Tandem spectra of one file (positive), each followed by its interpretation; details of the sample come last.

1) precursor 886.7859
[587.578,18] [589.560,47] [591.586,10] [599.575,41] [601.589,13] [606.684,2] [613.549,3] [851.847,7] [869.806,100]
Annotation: Tentative composition C56H104NO6+. Retention 27.7 min.

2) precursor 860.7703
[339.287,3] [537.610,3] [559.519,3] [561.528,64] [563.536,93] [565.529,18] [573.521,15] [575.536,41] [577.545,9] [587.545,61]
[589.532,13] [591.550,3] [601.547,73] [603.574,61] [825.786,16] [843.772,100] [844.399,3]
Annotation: Tentative composition C54H102NO6+. Retention 27.7 min.

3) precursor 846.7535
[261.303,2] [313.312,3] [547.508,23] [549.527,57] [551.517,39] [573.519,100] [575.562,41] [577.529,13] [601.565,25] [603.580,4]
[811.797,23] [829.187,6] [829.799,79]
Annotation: Tentative composition C53H100NO6+. Retention 27.4 min.

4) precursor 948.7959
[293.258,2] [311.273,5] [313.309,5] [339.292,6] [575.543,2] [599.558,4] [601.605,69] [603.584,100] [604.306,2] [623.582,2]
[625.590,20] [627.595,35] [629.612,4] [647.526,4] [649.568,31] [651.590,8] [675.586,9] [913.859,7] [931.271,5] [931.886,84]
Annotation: Composition C59H107NNaO6+; not identified further. This ion alone may not settle the call. Retention 27.5 min.

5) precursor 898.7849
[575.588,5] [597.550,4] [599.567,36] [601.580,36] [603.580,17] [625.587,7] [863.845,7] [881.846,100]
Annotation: Composition C57H104NO6+; not identified further. A better scan would help confirm this. Much of the strong signal is not assigned to this ion. Retention 27.5 min.

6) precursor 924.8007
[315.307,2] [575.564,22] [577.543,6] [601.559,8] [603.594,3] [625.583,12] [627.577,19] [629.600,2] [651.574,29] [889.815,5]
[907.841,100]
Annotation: Tentative composition C59H106NO6+. Much of the strong signal is not assigned to this ion. Retention 27.5 min.

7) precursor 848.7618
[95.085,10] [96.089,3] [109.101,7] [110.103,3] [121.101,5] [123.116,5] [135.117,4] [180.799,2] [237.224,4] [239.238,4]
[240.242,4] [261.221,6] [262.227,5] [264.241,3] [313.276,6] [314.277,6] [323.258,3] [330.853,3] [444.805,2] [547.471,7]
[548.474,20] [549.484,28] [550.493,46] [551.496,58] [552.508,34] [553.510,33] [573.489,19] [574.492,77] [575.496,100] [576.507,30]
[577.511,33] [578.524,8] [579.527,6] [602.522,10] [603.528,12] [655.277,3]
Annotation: Composition C53H100NO6+; not identified further. The selected precursor is its M+2 isotope peak. Retention 27.4 min.

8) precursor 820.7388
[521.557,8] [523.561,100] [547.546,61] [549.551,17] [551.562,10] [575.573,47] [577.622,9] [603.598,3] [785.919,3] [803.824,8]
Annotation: Composition C51H98NO6+; not identified further. A better scan would help confirm this. Retention 27.4 min.

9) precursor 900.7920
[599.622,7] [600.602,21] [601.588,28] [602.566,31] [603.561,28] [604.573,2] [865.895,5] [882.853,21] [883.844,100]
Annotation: Tentative composition C57H104NO6+. The selected precursor is its M+2 isotope peak. Retention 27.3 min.

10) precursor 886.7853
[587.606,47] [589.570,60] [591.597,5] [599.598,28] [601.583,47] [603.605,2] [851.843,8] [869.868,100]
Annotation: Tentative composition C56H104NO6+. Much of the strong signal is not assigned to this ion. Retention 27.5 min.

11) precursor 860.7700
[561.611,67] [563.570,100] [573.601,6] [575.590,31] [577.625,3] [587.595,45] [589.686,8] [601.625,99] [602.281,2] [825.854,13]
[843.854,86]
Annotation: Composition C54H102NO6+; not identified further. A better scan would help confirm this. Retention 27.5 min.

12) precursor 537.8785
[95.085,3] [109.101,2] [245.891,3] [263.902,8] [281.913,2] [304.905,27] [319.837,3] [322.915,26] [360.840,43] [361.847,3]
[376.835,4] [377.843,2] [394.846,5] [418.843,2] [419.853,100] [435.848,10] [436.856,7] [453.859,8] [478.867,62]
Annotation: Likely inorganic or metal-containing ion. Confidence 0.80. Retention 27.6 min.

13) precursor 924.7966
[93.070,24][C7H9+] [95.085,59][C7H11+] [97.101,11][C7H13+] [107.085,19][C8H11+] [109.101,38][C8H13+] [119.086,10][C9H11+] [121.101,38][C9H13+] [123.117,22][C9H15+] [133.101,14][C10H13+] [135.117,33][C10H15+]
[137.133,10][C10H17+] [149.133,22][C11H17+] [161.133,15][C12H17+] [163.149,13][C12H19+] [175.148,15][C13H19+] [245.227,9][C18H29+] [263.237,14][C18H31O+] [265.254,10][C18H33O+] [289.253,22][C20H33O+] [290.257,11]
[337.275,10][C21H37O3+] [339.290,18][C21H39O3+] [552.493,9] [569.492,11][C38H65O3+] [570.502,9] [572.513,10] [599.506,19][C39H67O4+] [600.508,27] [601.519,28][C39H69O4+] [602.524,43]
[625.520,34][C41H69O4+] [626.525,58][C41H70O4+•] [627.536,55][C41H71O4+] [628.540,87] [890.768,21] [908.780,100][C59H104O6+•]
Annotation: Ion C59H106NO6+, likely [M+NH4]+ of C59H102O6; structure open. Confidence 0.89. Retention 27.4 min.

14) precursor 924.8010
[269.329,3] [287.247,6] [313.284,3] [339.306,3] [341.413,2] [577.560,15][C41H71N+•] [601.584,6] [603.571,97][C40H75O3+] [623.554,13] [625.557,31][C42H73O3+]
[627.569,12][C42H75O3+] [651.606,18][C45H79O2+] [889.913,7] [907.823,100]
Annotation: Tentative composition C59H106NO6+. Confidence 0.79. Retention 27.7 min.

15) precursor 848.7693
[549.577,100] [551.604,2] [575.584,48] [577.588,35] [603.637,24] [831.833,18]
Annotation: Composition C53H102NO6+; not identified further. A better scan would help confirm this. Retention 27.7 min.

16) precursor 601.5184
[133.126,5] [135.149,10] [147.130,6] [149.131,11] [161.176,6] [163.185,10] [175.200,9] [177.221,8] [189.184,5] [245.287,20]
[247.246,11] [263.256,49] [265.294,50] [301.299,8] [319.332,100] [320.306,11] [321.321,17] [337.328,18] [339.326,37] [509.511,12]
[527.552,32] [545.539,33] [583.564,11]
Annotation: Tentative composition C39H69O4+. A better scan would help confirm this. Retention 27.3 min.

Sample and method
Sample origin: Homo sapiens
Mass spectrometer: LTQ Velos ETD
Run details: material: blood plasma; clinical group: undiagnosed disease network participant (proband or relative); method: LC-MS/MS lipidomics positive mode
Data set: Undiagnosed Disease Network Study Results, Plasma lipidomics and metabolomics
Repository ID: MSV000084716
